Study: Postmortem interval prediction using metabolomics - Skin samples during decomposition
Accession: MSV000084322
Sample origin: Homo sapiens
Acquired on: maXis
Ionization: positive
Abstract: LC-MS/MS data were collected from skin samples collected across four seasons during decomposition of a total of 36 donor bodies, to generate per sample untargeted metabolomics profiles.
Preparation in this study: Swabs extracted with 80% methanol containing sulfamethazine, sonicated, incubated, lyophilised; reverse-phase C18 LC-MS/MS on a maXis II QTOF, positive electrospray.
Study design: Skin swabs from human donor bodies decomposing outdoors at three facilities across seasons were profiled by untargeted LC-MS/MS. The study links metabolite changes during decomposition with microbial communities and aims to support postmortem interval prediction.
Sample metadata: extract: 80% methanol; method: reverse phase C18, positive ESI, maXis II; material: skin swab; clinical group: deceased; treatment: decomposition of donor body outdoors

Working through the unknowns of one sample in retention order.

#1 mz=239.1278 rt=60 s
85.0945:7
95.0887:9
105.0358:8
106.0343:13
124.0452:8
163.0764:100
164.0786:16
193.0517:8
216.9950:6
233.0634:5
Ion C13H19O4+, likely [M+H]+ of C13H18O4; structure open. Likely class: Benzene and substituted derivatives. A better scan would help confirm this.
Ranked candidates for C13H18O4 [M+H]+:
  1-(2-hydroxypropoxy)propan-2-yl benzoate, CC(O)COCC(C)OC(=O)c1ccccc1: 17%
  1-(1-hydroxypropan-2-yloxy)propan-2-yl benzoate, CC(CO)OCC(C)OC(=O)c1ccccc1: 8%
  2-(2-hydroxypropoxy)propyl benzoate, CC(O)COC(C)COC(=O)c1ccccc1: 8%
  3-(3-hydroxypropoxy)propyl benzoate, O=C(OCCCOCCCO)c1ccccc1: 5%
  2-(1-hydroxypropan-2-yloxy)propyl benzoate, CC(CO)OC(C)COC(=O)c1ccccc1: 4%
  not listed: 58%
Peaks:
  m/z 163.0764 C10H11O2+

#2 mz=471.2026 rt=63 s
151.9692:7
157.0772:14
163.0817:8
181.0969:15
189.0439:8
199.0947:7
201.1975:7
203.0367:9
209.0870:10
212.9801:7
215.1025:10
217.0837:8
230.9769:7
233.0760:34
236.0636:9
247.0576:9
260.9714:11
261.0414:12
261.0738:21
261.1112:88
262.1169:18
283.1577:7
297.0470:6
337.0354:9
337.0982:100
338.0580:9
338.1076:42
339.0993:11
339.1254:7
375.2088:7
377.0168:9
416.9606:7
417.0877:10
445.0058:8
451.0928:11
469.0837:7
Tentative composition C24H32NaO8+. A better scan would help confirm this.

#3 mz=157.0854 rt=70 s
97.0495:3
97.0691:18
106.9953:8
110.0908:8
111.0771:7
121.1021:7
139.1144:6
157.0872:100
Tentative composition C8H13O3+. A better scan would help confirm this.

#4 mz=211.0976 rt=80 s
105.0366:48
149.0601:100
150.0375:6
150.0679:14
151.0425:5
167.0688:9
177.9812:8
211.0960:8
Likely 2-(2-Hydroxyethoxy)ethyl benzoate, O=C(OCCOCCO)c1ccccc1 (C11H14O4, [M+H]+). Likely class: Benzene and substituted derivatives.
Ranked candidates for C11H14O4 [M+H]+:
  2-(2-Hydroxyethoxy)ethyl benzoate, O=C(OCCOCCO)c1ccccc1: 74%
  not listed: 26%
Peaks:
  m/z 149.0601 C9H9O2+ (*CCOC(=O)c1ccccc1)
  m/z 167.0688 C9H11O3+
  m/z 211.0960 precursor

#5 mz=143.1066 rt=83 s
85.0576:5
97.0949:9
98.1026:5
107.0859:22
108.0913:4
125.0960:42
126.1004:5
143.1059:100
Ion C8H15O2+, likely [M+H]+ of C8H14O2; structure open. A better scan would help confirm this.
Ranked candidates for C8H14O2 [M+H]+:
  gamma-Octanolactone, CCCCC1CCC(=O)O1: 11%
  4,6-dimethyloxepan-2-one, CC1COC(=O)CC(C)C1: 4%
  2,2,5,5-tetramethyloxolan-3-one, CC1(C)CC(=O)C(C)(C)O1: 3%
  4-hydroxy-6-methylhept-3-en-2-one, CC(=O)C=C(O)CC(C)C: 3%
  not listed: 79%
Peaks:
  m/z 107.0859 C8H11+
  m/z 125.0960 C8H13O+
  m/z 143.1059 precursor

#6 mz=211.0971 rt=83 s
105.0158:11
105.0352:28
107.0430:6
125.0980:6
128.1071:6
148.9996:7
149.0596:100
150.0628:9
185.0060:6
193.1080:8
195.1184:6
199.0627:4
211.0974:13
Likely 2-(2-Hydroxyethoxy)ethyl benzoate, O=C(OCCOCCO)c1ccccc1 (C11H14O4, [M+H]+). Likely class: Benzene and substituted derivatives. A better scan would help confirm this.
Ranked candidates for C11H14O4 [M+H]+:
  2-(2-Hydroxyethoxy)ethyl benzoate, O=C(OCCOCCO)c1ccccc1: 74%
  not listed: 26%
Peaks:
  m/z 105.0352 C7H5O+ benzoyl
  m/z 149.0596 C9H9O2+ (*CCOC(=O)c1ccccc1)
  m/z 211.0974 precursor

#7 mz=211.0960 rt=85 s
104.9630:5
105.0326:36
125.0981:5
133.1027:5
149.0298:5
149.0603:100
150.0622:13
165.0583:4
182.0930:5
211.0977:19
Likely 2-(2-Hydroxyethoxy)ethyl benzoate, O=C(OCCOCCO)c1ccccc1 (C11H14O4, [M+H]+). Likely class: Benzene and substituted derivatives.
Ranked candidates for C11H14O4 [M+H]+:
  2-(2-Hydroxyethoxy)ethyl benzoate, O=C(OCCOCCO)c1ccccc1: 74%
  not listed: 26%
Peaks:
  m/z 105.0326 C7H5O+ benzoyl
  m/z 133.1027 C10H13+
  m/z 149.0603 C9H9O2+ (*CCOC(=O)c1ccccc1)
  m/z 211.0977 precursor

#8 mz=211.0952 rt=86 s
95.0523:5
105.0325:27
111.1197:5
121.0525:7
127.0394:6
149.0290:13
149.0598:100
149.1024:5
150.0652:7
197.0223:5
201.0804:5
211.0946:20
Likely 2-(2-Hydroxyethoxy)ethyl benzoate, O=C(OCCOCCO)c1ccccc1 (C11H14O4, [M+H]+). Likely class: Benzene and substituted derivatives. A better scan would help confirm this.
Ranked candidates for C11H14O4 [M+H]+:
  2-(2-Hydroxyethoxy)ethyl benzoate, O=C(OCCOCCO)c1ccccc1: 77%
  not listed: 23%
Peaks:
  m/z 105.0325 C7H5O+ benzoyl
  m/z 127.0394 C6H7O3+
  m/z 149.0598 C9H9O2+ (*CCOC(=O)c1ccccc1)
  m/z 211.0946 precursor

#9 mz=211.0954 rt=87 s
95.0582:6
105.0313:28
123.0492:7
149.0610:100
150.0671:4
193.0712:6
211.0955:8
Likely 2-(2-Hydroxyethoxy)ethyl benzoate, O=C(OCCOCCO)c1ccccc1 (C11H14O4, [M+H]+). Likely class: Benzene and substituted derivatives. A better scan would help confirm this.
Ranked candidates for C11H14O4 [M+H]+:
  2-(2-Hydroxyethoxy)ethyl benzoate, O=C(OCCOCCO)c1ccccc1: 77%
  not listed: 23%
Peaks:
  m/z 149.0610 C9H9O2+ (*CCOC(=O)c1ccccc1)
  m/z 211.0955 precursor

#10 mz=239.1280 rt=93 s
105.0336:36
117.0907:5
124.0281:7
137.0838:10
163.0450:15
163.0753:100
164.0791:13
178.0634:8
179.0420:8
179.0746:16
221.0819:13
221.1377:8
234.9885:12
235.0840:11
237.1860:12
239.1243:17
Ion C13H19O4+, likely [M+H]+ of C13H18O4; structure open. Likely class: Benzene and substituted derivatives. A better scan would help confirm this.
Ranked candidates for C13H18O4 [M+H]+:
  1-(2-hydroxypropoxy)propan-2-yl benzoate, CC(O)COCC(C)OC(=O)c1ccccc1: 17%
  1-(1-hydroxypropan-2-yloxy)propan-2-yl benzoate, CC(CO)OCC(C)OC(=O)c1ccccc1: 8%
  2-(2-hydroxypropoxy)propyl benzoate, CC(O)COC(C)COC(=O)c1ccccc1: 8%
  3-(3-hydroxypropoxy)propyl benzoate, O=C(OCCCOCCCO)c1ccccc1: 5%
  2-(1-hydroxypropan-2-yloxy)propyl benzoate, CC(CO)OC(C)COC(=O)c1ccccc1: 4%
  not listed: 58%
Peaks:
  m/z 105.0336 C7H5O+
  m/z 117.0907 C6H13O2+
  m/z 163.0753 C10H11O2+

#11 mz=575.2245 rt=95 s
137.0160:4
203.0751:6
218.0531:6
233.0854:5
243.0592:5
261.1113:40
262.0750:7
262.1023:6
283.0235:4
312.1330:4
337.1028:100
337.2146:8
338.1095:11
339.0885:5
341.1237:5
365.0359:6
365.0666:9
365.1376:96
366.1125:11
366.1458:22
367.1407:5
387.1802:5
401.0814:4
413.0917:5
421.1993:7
Ion C31H36NaO9+, likely [M+Na]+ of C31H36O9; structure open.
Peaks:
  m/z 337.1028 C18H18NaO5+
  m/z 339.0885 C19H15O6+
  m/z 367.1407 C18H23O8+
  m/z 401.0814 C18H18NaO9+

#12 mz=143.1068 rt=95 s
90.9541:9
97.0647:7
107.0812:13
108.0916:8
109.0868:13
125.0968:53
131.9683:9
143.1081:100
Ion C8H15O2+, likely [M+H]+ of C8H14O2; structure open. A better scan would help confirm this.
Ranked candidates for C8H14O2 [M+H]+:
  gamma-Octanolactone, CCCCC1CCC(=O)O1: 23%
  6-methyl-7,9-dioxabicyclo[4.2.1]nonane, CC12CCCCC(CO1)O2: 5%
  4-butyloxolan-2-one, CCCCC1COC(=O)C1: 3%
  not listed: 69%
Peaks:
  m/z 97.0647 C6H9O+
  m/z 125.0968 C8H13O+
  m/z 143.1081 precursor

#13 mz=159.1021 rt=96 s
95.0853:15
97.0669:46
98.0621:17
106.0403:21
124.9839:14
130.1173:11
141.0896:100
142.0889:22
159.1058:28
Ion formula C8H15O3+; adduct and structure open. A better scan would help confirm this.

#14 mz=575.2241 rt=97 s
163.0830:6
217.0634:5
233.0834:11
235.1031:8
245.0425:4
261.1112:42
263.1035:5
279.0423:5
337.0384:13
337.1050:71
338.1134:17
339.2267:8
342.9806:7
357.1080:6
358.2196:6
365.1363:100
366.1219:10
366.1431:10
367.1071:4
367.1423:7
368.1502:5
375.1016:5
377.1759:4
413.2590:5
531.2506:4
Ion C31H36NaO9+, likely [M+Na]+ of C31H36O9; structure open.
Peaks:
  m/z 233.0834 C13H13O4+
  m/z 263.1035 C16H16NaO2+
  m/z 357.1080 C21H18NaO4+
  m/z 367.1423 C18H23O8+
  m/z 375.1016 C17H20NaO8+

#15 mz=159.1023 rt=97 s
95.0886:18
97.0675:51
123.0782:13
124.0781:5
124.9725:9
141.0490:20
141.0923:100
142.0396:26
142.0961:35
Tentative composition C8H15O3+. A better scan would help confirm this.

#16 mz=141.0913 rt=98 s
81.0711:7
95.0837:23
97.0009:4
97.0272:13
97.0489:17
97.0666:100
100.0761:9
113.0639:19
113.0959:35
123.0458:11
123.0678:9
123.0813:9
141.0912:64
Ion formula C8H13O2+; adduct and structure open. A better scan would help confirm this.
Peaks:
  m/z 81.0711 C6H9+
  m/z 97.0272 C5H5O2+
  m/z 97.0666 C6H9O+
  m/z 113.0959 C7H13O+
  m/z 123.0813 C8H11O+
  m/z 141.0912 precursor
